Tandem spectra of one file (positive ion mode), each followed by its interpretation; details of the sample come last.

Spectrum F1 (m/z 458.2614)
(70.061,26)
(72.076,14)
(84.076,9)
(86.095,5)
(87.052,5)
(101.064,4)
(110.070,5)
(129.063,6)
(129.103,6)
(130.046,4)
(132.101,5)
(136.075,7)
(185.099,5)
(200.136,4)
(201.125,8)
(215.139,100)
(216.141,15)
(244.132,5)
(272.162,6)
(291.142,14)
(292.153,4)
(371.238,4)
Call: By mass alone: 129.103 C6H13N2O+, 86.095 C5H12N+. Formula: undetermined. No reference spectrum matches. It comes off at 198 s.

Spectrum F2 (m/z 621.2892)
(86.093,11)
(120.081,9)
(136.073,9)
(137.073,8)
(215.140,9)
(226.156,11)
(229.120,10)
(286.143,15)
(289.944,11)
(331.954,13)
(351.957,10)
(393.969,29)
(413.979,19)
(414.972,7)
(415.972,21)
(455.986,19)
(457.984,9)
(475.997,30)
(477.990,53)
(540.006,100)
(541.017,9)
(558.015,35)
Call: By mass alone: 120.081 C8H10N+. Formula: undetermined. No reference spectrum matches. It comes off at 221 s.

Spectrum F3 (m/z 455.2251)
(121.058,8)
(123.040,19)
(137.057,5) C6H10NaO2+
(179.069,7)
(179.105,6) C9H16NaO2+
(181.084,8) C8H14NaO3+
(183.063,7) C7H12NaO4+
(187.037,100)
(188.040,12)
(193.081,7)
(209.078,8) C9H14NaO4+
(211.089,5)
(223.093,8) C10H16NaO4+
(237.109,5) C11H18NaO4+
(251.122,5)
(253.101,5)
(265.144,6) C15H21O4+ loss of C6H15NaO5
(267.121,7)
(269.135,6) C12H22NaO5+ loss of C9H14O4
(453.249,6)
(453.333,12)
(455.222,6) C21H36NaO9+ (precursor)
Call: C21H36NaO9+; most likely C21H36O9 as [M+Na]+. No structure assigned. A better scan would help confirm this. It comes off at 730 s.

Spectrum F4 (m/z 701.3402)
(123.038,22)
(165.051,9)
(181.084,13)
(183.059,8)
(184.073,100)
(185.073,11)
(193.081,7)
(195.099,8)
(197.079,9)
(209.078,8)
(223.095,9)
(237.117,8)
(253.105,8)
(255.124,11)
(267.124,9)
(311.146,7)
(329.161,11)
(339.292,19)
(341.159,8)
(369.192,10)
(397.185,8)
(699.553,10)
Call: Candidate ion formulas, none certain: C42H48F3N2O2S+ (score 0.83, explains 96%). If right, neutral C42H47F3N2O2S, [M+H]+. If C42H48F3N2O2S+: fragment formulas: 267.124 C12H21F2O2S+, 255.124 C11H21F2O2S+, 181.084 C8H12F3O+, 123.038 C3H8FN2S+. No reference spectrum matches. It comes off at 788 s.

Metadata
Organism: Homo sapiens
Mass spectrometer: maXis
Preparation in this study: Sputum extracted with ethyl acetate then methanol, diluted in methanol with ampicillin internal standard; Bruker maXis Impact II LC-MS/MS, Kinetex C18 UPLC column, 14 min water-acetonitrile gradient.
Material: sputum
Extract: ethyl acetate and methanol
Method: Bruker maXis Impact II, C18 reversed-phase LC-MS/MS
Clinical group: cystic fibrosis
Study: Longitudinal CF Sputum Samples
